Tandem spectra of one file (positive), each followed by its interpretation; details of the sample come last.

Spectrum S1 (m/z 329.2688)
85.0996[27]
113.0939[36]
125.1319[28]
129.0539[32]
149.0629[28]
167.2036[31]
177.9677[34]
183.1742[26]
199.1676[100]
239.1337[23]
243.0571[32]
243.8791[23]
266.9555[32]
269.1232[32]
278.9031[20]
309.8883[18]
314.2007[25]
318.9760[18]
Ion formula probably C19H37O4+. Some main peaks are unassigned, so the spectrum may be mixed. Elutes at 1.7 min.

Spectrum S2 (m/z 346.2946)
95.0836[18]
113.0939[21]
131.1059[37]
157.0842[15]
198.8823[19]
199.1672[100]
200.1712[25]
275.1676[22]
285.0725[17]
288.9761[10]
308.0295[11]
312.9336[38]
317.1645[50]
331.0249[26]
Ion formula probably C19H40NO4+. Some main peaks are unassigned, so the spectrum may be mixed. Elutes at 1.5 min.

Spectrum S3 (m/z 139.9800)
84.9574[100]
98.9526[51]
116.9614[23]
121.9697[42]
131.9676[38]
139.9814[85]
Likely inorganic or metal-containing ion. Elutes at 1.8 min.

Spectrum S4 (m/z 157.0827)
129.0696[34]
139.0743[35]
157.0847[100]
Ion formula probably C6H14NaO3+. This ion alone may not settle the call. Elutes at 1.9 min.

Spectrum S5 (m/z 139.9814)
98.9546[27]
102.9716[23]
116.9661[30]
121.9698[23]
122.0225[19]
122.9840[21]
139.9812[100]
Likely inorganic or metal-containing ion. A better scan would help confirm this. Elutes at 1.4 min.

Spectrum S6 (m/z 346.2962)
103.0402[30] [C4H7O3+]
105.0314[20]
111.1173[20] [C8H15+]
199.1677[100] [C12H23O2+]
200.1690[24]
223.1563[20]
289.2192[28]
298.1724[10]
299.1241[9]
301.0284[25]
313.1444[21]
Ion formula probably C19H40NO4+. Elutes at 1.4 min.

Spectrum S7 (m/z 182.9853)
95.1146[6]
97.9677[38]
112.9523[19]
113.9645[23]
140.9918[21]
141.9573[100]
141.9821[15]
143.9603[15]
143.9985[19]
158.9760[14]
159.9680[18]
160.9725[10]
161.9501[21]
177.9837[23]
Likely inorganic or metal-containing ion. A better scan would help confirm this. Elutes at 1.7 min.

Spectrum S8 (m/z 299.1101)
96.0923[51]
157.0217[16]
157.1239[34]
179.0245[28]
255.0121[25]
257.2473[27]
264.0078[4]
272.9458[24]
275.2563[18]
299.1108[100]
The ion is C12H20NaO7+. This ion alone may not settle the call. Elutes at 1.4 min.

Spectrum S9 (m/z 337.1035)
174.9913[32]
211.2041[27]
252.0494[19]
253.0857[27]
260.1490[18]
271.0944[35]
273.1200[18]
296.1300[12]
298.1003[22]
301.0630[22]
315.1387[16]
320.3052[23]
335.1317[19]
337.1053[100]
Ion formula probably C18H18NaO5+. This ion alone may not settle the call. Some main peaks are unassigned, so the spectrum may be mixed. Elutes at 1.0 min.

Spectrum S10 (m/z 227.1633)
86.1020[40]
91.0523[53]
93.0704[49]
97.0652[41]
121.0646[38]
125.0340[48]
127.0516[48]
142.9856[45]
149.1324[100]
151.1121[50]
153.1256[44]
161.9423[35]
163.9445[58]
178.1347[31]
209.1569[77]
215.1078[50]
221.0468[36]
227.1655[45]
The ion is C13H23O3+. A better scan would help confirm this. Some main peaks are unassigned, so the spectrum may be mixed. Elutes at 1.6 min.

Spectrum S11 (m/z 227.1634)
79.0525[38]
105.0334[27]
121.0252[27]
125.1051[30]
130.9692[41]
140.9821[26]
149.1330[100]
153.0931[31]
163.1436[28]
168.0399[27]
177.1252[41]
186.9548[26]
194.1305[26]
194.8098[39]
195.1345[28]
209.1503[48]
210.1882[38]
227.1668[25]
Ion formula probably C13H23O3+. Some main peaks are unassigned, so the spectrum may be mixed. Elutes at 1.0 min.

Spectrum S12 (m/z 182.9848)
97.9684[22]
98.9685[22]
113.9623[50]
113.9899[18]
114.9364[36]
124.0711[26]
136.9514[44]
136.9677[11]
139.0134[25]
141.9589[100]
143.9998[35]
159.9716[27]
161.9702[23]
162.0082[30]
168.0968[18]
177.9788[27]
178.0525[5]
Likely inorganic or metal-containing ion. A better scan would help confirm this. Elutes at 1.1 min.

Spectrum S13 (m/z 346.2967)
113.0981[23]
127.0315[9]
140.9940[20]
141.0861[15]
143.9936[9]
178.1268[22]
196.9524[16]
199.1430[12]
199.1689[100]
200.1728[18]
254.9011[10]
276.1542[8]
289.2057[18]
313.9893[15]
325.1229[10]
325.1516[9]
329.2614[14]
Ion formula probably C19H40NO4+. A better scan would help confirm this. Some main peaks are unassigned, so the spectrum may be mixed. Elutes at 1.5 min.

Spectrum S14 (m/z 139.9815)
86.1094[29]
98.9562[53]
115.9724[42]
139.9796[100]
Likely inorganic or metal-containing ion. A better scan would help confirm this. Elutes at 1.6 min.

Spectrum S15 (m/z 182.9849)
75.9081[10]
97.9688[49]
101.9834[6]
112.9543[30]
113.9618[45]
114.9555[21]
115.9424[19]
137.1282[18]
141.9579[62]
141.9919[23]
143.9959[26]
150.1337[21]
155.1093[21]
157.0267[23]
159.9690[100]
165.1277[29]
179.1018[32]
Likely inorganic or metal-containing ion. A better scan would help confirm this. Elutes at 1.0 min.

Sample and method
Species named by the depositors: Homo sapiens
Instrument: maXis
Material: personal beauty product
Method: UPLC-Q-TOF maXis positive mode
Data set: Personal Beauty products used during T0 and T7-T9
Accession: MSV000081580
